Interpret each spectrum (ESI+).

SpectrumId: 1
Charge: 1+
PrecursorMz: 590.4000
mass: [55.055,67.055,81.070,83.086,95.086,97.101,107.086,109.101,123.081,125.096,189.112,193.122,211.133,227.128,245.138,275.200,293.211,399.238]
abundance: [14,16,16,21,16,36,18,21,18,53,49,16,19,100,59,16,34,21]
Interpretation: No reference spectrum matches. Candidate ion formulas, none certain: C29H56N3O9+, score 0.12. Low-mass fragments fit 109.101 C8H13+, 107.086 C8H11+, 97.101 C7H13+, 95.086 C7H11+, 83.086 C6H11+, 81.070 C6H9+, 67.055 C5H7+, 55.055 C4H7+. Observed at 214 s.

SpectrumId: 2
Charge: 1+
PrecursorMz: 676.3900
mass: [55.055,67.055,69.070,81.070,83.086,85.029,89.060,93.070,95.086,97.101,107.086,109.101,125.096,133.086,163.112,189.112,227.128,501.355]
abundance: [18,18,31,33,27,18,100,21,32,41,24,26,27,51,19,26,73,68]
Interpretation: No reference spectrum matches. Candidate ion formulas, none certain: C33H58NO13+, score 0.17. Low-mass fragments fit 109.101 C8H13+, 107.086 C8H11+, 97.101 C7H13+, 95.086 C7H11+, 93.070 C7H9+, 89.060 C4H9O2+, 85.029 C4H5O2+, 83.086 C6H11+, 81.070 C6H9+, 69.070 C5H9+, 67.055 C5H7+, 55.055 C4H7+. Observed at 214 s.

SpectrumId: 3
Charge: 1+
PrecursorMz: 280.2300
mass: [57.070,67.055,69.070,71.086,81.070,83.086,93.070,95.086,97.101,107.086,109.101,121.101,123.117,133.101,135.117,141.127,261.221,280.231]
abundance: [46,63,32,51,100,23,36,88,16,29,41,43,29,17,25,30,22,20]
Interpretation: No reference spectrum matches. Formula: undetermined. Low-mass fragments fit 71.086 C5H11+, 69.070 C5H9+, 67.055 C5H7+, 57.070 C4H9+. Observed at 215 s.

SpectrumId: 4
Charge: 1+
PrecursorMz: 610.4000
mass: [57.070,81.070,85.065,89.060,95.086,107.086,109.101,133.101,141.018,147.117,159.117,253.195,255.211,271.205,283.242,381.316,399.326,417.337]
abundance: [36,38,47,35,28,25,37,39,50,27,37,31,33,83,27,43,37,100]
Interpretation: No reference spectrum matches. Formula: undetermined. Low-mass fragments fit 159.117 C12H15+, 147.117 C11H15+, 133.101 C10H13+, 109.101 C8H13+, 107.086 C8H11+, 95.086 C7H11+, 89.060 C4H9O2+, 81.070 C6H9+, 57.070 C4H9+. Observed at 215 s.

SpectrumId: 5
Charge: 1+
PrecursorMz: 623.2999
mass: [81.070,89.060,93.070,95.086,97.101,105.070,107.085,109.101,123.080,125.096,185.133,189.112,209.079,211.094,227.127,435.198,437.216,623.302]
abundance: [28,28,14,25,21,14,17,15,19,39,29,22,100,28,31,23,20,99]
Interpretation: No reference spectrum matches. Formula: undetermined. Low-mass fragments fit 109.101 C8H13+, 107.085 C8H11+, 105.070 C8H9+, 97.101 C7H13+, 95.086 C7H11+, 93.070 C7H9+, 89.060 C4H9O2+, 81.070 C6H9+. Observed at 215 s.

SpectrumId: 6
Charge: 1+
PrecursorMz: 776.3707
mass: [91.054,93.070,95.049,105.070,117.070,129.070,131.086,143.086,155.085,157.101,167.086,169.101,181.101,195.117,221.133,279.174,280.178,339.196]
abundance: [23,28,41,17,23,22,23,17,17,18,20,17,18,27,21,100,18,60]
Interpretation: Likely formula C36H54O17 ([M+NH4]+, ion C36H58NO17+). (p = 0.85). Observed at 215 s.
Assigned peaks: 339.196 C22H27O3+; 279.174 C20H23O+; 221.133 C17H17+; 195.117 C15H15+; 181.101 C14H13+; 169.101 C13H13+; 167.086 C13H11+; 157.101 C12H13+; 155.085 C12H11+; 143.086 C11H11+; 131.086 C10H11+; 129.070 C10H9+; 117.070 C9H9+; 105.070 C8H9+; 95.049 C6H7O+; 93.070 C7H9+; 91.054 C7H7+

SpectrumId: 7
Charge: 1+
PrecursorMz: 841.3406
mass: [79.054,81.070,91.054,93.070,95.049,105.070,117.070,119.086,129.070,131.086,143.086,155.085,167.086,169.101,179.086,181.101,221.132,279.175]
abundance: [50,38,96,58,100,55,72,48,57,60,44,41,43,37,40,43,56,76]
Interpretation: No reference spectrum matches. Formula: undetermined. Low-mass fragments fit 169.101 C13H13+, 155.085 C12H11+, 143.086 C11H11+, 131.086 C10H11+, 129.070 C10H9+, 119.086 C9H11+, 117.070 C9H9+, 105.070 C8H9+, 93.070 C7H9+, 91.054 C7H7+, 81.070 C6H9+, 79.054 C6H7+. Observed at 215 s.

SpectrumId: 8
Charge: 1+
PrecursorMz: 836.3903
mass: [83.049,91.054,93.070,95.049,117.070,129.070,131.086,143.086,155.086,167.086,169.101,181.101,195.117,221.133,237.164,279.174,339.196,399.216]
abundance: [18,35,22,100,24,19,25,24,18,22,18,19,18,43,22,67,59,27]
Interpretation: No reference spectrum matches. Formula: undetermined. Low-mass fragments fit 169.101 C13H13+, 155.086 C12H11+, 143.086 C11H11+, 131.086 C10H11+, 129.070 C10H9+, 117.070 C9H9+, 93.070 C7H9+, 91.054 C7H7+. Observed at 216 s.

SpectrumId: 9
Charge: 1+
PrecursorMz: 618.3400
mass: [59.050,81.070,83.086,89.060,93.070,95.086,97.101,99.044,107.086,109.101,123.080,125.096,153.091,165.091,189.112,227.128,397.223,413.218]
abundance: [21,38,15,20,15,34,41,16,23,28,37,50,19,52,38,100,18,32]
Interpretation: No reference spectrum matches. Candidate ion formulas, none certain: C30H53NO10P+, score 0.22. Low-mass fragments fit 109.101 C8H13+, 107.086 C8H11+, 97.101 C7H13+, 95.086 C7H11+, 93.070 C7H9+, 89.060 C4H9O2+, 83.086 C6H11+, 81.070 C6H9+, 59.050 C3H7O+. Observed at 216 s.

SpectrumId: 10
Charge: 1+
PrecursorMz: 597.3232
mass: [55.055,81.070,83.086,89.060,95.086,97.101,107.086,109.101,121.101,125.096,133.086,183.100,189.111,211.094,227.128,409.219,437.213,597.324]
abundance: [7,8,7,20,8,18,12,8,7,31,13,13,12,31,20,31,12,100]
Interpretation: Best ion formula, uncertain: C29H50NaO11+. Observed at 217 s.
Assigned peaks: 597.324 precursor; 437.213 C21H34NaO8+; 409.219 C20H34NaO7+; 227.128 C12H19O4+; 211.094 C9H16NaO4+; 189.111 C9H17O4+; 183.100 C8H16NaO3+; 133.086 C6H13O3+; 125.096 C8H13O+; 121.101 C9H13+; 109.101 C8H13+; 107.086 C8H11+; 97.101 C7H13+; 95.086 C7H11+; 89.060 C4H9O2+; 83.086 C6H11+; 81.070 C6H9+; 55.055 C4H7+

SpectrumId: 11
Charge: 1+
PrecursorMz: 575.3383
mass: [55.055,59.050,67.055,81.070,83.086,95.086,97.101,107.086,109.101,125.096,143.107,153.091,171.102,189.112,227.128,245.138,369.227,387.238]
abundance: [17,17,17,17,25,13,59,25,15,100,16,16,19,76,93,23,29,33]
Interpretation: Best ion formula, uncertain: C29H51O11+. Observed at 217 s.
Assigned peaks: 387.238 C20H35O7+; 369.227 C20H33O6+; 245.138 C12H21O5+; 227.128 C12H19O4+; 189.112 C9H17O4+; 171.102 C9H15O3+; 153.091 C9H13O2+; 143.107 C8H15O2+; 125.096 C8H13O+; 109.101 C8H13+; 107.086 C8H11+; 97.101 C7H13+; 95.086 C7H11+; 83.086 C6H11+; 81.070 C6H9+; 67.055 C5H7+; 59.050 C3H7O+; 55.055 C4H7+

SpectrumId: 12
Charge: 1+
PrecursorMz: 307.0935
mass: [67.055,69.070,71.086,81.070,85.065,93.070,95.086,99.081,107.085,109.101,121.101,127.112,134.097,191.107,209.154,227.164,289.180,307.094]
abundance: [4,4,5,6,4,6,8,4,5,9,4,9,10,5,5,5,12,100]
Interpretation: Likely formula C17H16O4 ([M+Na]+, ion C17H16NaO4+). (p = 0.73). Observed at 217 s.
Assigned peaks: 307.094 precursor; 121.101 C9H13+; 107.085 C8H11+; 99.081 C6H11O+; 95.086 C7H11+; 93.070 C7H9+; 85.065 C5H9O+; 81.070 C6H9+; 71.086 C5H11+; 69.070 C5H9+; 67.055 C5H7+

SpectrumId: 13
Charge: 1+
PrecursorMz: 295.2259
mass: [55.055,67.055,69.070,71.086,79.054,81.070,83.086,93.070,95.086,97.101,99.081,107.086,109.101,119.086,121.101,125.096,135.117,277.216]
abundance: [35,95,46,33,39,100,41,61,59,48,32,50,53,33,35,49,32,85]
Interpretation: Likely formula C18H30O3 ([M+H]+, ion C18H31O3+). Class: Fatty Acyls. (p = 0.82). Observed at 217 s.
Assigned peaks: 277.216 C18H29O2+ loss of H2O; 135.117 C10H15+; 125.096 C8H13O+; 121.101 C9H13+; 119.086 C9H11+; 109.101 C8H13+; 107.086 C8H11+; 99.081 C6H11O+; 97.101 C7H13+; 95.086 C7H11+; 93.070 C7H9+; 83.086 C6H11+; 81.070 C6H9+; 79.054 C6H7+; 71.086 C5H11+; 69.070 C5H9+; 67.055 C5H7+; 55.055 C4H7+

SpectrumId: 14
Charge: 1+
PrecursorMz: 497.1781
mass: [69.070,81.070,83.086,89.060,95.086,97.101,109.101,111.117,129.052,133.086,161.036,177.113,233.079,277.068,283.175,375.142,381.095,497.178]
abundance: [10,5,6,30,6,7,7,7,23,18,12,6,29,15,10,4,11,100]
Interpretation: Likely formula C25H30O9 ([M+Na]+, ion C25H30NaO9+). A better scan would help confirm this. (p = 0.82). Observed at 218 s.
Assigned peaks: 497.178 precursor; 381.095 C19H18NaO7+; 277.068 C12H14NaO6+; 233.079 C11H14NaO4+; 177.113 C8H17O4+; 133.086 C6H13O3+; 129.052 C4H10NaO3+; 111.117 C8H15+; 109.101 C8H13+; 97.101 C7H13+; 95.086 C7H11+; 89.060 C4H9O2+; 83.086 C6H11+; 81.070 C6H9+; 69.070 C5H9+

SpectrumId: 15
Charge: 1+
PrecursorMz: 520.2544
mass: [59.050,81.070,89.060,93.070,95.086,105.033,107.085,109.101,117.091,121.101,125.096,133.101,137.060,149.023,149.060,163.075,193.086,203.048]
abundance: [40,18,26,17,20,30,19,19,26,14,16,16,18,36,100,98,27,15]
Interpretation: Best ion formula, uncertain: C27H38NO9+. (p = 0.56). Observed at 218 s.
Assigned peaks: 193.086 C11H13O3+; 163.075 C10H11O2+; 149.060 C9H9O2+; 149.023 C8H5O3+; 137.060 C8H9O2+; 133.101 C10H13+; 125.096 C8H13O+; 121.101 C9H13+; 117.091 C6H13O2+; 109.101 C8H13+; 107.085 C8H11+; 105.033 C7H5O+; 95.086 C7H11+; 93.070 C7H9+; 89.060 C4H9O2+; 81.070 C6H9+; 59.050 C3H7O+

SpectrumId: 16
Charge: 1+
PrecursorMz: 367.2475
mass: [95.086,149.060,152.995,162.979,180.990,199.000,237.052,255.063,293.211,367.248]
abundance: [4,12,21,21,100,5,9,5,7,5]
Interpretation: Best ion formula, uncertain: C21H35O5+. A better scan would help confirm this. Some main peaks are unassigned, so the spectrum may be mixed. Observed at 219 s.

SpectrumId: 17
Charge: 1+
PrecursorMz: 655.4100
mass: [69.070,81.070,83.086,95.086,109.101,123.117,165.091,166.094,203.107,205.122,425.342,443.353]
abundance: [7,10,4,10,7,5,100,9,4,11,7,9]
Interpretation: Likely formula C35H58O11 ([M+H]+, ion C35H59O11+). (p = 0.70). Observed at 219 s.
Assigned peaks: 443.353 C29H47O3+; 425.342 C29H45O2+; 205.122 C13H17O2+; 203.107 C13H15O2+; 165.091 C10H13O2+; 123.117 C9H15+; 109.101 C8H13+; 95.086 C7H11+; 83.086 C6H11+; 81.070 C6H9+; 69.070 C5H9+
Chance of each structure for C35H58O11 [M+H]+: Cc1c(C)c2c(c(C)c1OC1OC(C(=O)O)C(O)C(O)C1O)CCC(C)(CCCC(C)CCCC(C)(O)CCC(O)C(C)(C)O)O2 (in silico) 0.12; Cc1c(C)c2c(c(C)c1O)CCC(C)(CCCC(C)CCCC(C)(O)CCC(O)C(C)(C)OC1OC(C(=O)O)C(O)C(O)C1O)O2 (in silico) 0.04; something else 0.84

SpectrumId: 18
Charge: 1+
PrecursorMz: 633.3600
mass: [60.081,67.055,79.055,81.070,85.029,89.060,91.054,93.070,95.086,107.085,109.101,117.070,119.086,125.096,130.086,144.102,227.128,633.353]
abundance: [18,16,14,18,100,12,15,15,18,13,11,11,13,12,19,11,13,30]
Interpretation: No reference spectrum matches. Formula: undetermined. Low-mass fragments fit 119.086 C9H11+, 117.070 C9H9+, 109.101 C8H13+, 107.085 C8H11+, 95.086 C7H11+, 93.070 C7H9+, 91.054 C7H7+, 89.060 C4H9O2+, 85.029 C4H5O2+, 81.070 C6H9+, 79.055 C6H7+, 67.055 C5H7+, 60.081 C3H10N+. Observed at 219 s.

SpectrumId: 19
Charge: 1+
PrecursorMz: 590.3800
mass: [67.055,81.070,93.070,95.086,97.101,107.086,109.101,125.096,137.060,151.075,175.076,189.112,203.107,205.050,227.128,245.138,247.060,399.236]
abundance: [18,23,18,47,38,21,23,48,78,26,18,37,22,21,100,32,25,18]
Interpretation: Best ion formula, uncertain: C30H54NO10+. What was isolated is the M+2 isotope of that ion. (p = 0.66). Observed at 219 s.

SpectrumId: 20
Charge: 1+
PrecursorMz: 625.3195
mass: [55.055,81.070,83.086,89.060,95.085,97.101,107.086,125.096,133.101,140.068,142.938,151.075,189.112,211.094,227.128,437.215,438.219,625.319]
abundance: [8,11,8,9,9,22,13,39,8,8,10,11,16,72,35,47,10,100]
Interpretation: Best ion formula, uncertain: C30H50NaO12+. Observed at 220 s.
Assigned peaks: 625.319 precursor; 227.128 C12H19O4+; 211.094 C9H16NaO4+; 189.112 C9H17O4+; 151.075 C9H11O2+; 133.101 C10H13+; 125.096 C8H13O+; 107.086 C8H11+; 97.101 C7H13+; 95.085 C7H11+; 89.060 C4H9O2+; 83.086 C6H11+; 81.070 C6H9+; 55.055 C4H7+

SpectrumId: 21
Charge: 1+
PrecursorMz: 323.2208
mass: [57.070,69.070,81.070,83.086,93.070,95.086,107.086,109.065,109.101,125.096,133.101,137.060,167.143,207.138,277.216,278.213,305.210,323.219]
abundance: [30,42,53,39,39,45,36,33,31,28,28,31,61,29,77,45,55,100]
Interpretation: The ion is C19H31O4+. A better scan would help confirm this. (p = 0.97). Observed at 220 s.
Assigned peaks: 323.219 precursor; 305.210 C19H29O3+ loss of H2O; 277.216 C18H29O2+ loss of CH2O2; 207.138 C13H19O2+; 167.143 C11H19O+; 137.060 C8H9O2+; 133.101 C10H13+; 125.096 C8H13O+; 109.101 C8H13+; 109.065 C7H9O+; 107.086 C8H11+; 95.086 C7H11+; 93.070 C7H9+; 83.086 C6H11+; 81.070 C6H9+; 69.070 C5H9+; 57.070 C4H9+

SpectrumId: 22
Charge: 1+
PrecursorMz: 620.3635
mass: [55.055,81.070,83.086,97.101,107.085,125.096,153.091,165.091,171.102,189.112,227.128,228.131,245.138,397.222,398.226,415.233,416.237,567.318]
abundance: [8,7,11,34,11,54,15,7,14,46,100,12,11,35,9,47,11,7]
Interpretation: Best ion formula, uncertain: C30H54NO12+. Observed at 220 s.
Assigned peaks: 567.318 C30H47O10+ loss of 2 H2O + NH3; 415.233 C21H35O8+; 397.222 C21H33O7+; 245.138 C12H21O5+; 227.128 C12H19O4+; 189.112 C9H17O4+; 171.102 C9H15O3+; 165.091 C10H13O2+; 153.091 C9H13O2+; 125.096 C8H13O+; 107.085 C8H11+; 97.101 C7H13+; 83.086 C6H11+; 81.070 C6H9+; 55.055 C4H7+

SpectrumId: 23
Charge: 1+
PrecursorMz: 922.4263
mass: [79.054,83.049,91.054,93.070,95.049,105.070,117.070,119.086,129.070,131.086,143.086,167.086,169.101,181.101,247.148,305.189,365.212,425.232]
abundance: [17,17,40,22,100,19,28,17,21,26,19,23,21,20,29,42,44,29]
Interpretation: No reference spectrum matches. Formula: undetermined. Low-mass fragments fit 169.101 C13H13+, 143.086 C11H11+, 131.086 C10H11+, 129.070 C10H9+, 119.086 C9H11+, 117.070 C9H9+, 105.070 C8H9+, 93.070 C7H9+, 91.054 C7H7+, 79.054 C6H7+. Observed at 220 s.

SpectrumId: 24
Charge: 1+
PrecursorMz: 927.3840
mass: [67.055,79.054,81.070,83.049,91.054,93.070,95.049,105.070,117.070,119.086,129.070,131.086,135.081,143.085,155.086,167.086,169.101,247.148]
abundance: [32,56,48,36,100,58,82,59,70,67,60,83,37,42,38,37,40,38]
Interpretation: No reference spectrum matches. Formula: undetermined. Low-mass fragments fit 169.101 C13H13+, 155.086 C12H11+, 143.085 C11H11+, 131.086 C10H11+, 129.070 C10H9+, 119.086 C9H11+, 117.070 C9H9+, 105.070 C8H9+, 93.070 C7H9+, 91.054 C7H7+, 81.070 C6H9+, 79.054 C6H7+, 67.055 C5H7+. Observed at 221 s.

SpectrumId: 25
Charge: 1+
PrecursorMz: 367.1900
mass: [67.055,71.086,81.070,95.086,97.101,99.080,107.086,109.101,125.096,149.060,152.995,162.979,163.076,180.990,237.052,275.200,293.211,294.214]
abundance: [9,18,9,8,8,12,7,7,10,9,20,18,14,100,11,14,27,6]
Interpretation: Likely formula C16H31O7P ([M+H]+, ion C16H32O7P+). (p = 0.90). Observed at 221 s.
Assigned peaks: 237.052 C8H14O6P+; 180.990 C4H6O6P+; 163.076 C10H11O2+; 162.979 C4H4O5P+; 152.995 C3H6O5P+; 149.060 C9H9O2+; 125.096 C8H13O+; 109.101 C8H13+; 107.086 C8H11+; 99.080 C6H11O+; 97.101 C7H13+; 95.086 C7H11+; 81.070 C6H9+; 71.086 C5H11+; 67.055 C5H7+

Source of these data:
Species: Homo sapiens
MS platform: Q Exactive
Study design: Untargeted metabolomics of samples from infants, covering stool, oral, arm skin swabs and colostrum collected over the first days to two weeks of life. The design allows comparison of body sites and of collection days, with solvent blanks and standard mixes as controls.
Run details: method: C18 reverse phase, positive ESI, Q Exactive; time: day 14; extract: ethanol-water (9:1); material: feces
Tags: SEED, untargeted metabolomics, fecal
